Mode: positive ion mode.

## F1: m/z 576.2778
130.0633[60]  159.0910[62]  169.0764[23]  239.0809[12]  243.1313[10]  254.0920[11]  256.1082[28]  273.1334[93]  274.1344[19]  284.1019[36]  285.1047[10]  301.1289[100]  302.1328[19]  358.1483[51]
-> Small ions: 130.0633 C9H8N+. Often a marker: 130.0633 (indole methylene); isomers are possible. Elutes at 194 s.

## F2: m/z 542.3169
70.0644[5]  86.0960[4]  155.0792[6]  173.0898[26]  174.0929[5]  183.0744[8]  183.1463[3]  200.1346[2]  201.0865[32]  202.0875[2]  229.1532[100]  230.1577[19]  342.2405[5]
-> Likely formula C25H43N5O8 ([M+H]+, ion C25H44N5O8+). Elutes at 205 s.
Fragment ions: 70.0644 C4H8N+ | 155.0792 C7H11N2O2+ | 173.0898 C7H13N2O3+ | 183.0744 C8H11N2O3+ | 229.1532 C11H21N2O3+ | 342.2405 C22H32NO2+

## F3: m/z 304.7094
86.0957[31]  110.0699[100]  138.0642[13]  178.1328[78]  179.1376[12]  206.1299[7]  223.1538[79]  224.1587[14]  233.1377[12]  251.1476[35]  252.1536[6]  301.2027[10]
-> Small ions: 86.0957 C5H12N+. Often a marker: 86.0957 (leucine or isoleucine immonium); isomers are possible. Elutes at 223 s.

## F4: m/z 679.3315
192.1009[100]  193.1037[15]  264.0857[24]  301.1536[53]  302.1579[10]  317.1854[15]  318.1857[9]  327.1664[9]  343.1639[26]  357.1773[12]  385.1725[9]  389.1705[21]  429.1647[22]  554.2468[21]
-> Ion formula probably C34H48N4NaO9+. Another ion of the same compound would help confirm this. Elutes at 270 s.
Fragment ions: 192.1009 C11H14NO2+ | 301.1536 C20H22NaO+ | 318.1857 C13H29NNaO6+ | 343.1639 C22H24NaO2+ | 429.1647 C25H26NaO5+

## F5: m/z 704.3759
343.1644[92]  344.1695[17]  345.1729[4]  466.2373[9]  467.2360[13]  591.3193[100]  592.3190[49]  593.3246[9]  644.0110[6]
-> Formula candidates: C34H59NO12P+, score 0.15. Elutes at 280 s.

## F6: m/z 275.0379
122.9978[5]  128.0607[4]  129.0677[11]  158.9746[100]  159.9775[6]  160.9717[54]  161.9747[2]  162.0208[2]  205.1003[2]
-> Ion formula probably C16H13Cl2+. Elutes at 283 s.
Fragment ions: 122.9978 C7H4Cl+ | 129.0677 C10H9+ | 158.9746 C7H5Cl2+

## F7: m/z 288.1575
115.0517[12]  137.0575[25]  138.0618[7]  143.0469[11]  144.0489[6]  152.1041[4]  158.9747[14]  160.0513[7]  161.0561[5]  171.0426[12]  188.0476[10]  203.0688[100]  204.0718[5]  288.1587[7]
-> Ion formula probably C17H22NO3+. This scan alone may not settle the call. Elutes at 286 s.
Fragment ions: 137.0575 C8H9O2+ | 143.0469 C10H7O+ | 171.0426 C11H7O2+ | 203.0688 C12H11O3+ (C5H11N lost) | 288.1587 C17H22NO3+ precursor

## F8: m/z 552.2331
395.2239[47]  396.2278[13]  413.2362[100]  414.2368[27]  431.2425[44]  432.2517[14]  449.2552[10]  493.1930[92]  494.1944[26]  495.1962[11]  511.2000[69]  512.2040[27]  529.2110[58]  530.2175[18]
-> Formula candidates: C25H40NNaO9P+, score 0.23. Elutes at 306 s.

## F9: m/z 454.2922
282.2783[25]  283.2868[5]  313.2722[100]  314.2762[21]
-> Ion formula C21H45NO7P+; adduct and structure open. Likely class: Glycerophospholipids. This scan alone may not settle the call. Elutes at 386 s.
Fragment ions: 313.2722 C19H37O3+

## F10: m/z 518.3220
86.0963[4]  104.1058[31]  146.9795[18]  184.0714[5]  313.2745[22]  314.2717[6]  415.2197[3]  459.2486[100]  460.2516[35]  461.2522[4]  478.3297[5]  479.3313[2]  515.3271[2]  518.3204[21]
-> Ion formula C24H50NNaO7P+; adduct and structure open. Likely class: Glycerophospholipids. Elutes at 388 s.
Fragment ions: 86.0963 C5H12N+ | 104.1058 C5H14NO+ | 146.9795 C2H5NaO4P+ | 313.2745 C22H35N+• | 518.3204 C24H50NNaO7P+ precursor

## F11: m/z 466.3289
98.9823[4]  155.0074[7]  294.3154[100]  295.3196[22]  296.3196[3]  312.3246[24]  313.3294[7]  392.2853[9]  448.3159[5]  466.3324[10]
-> Ion formula C23H49NO6P+; adduct and structure open. Elutes at 433 s.

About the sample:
Organism: Homo sapiens
Instrument: impact
Sample metadata: clinical group: ulcerative colitis; material: feces; treatment: surgery (ileocolonic resection or colectomy)
Dataset: SEED Grants - IBD Fecal
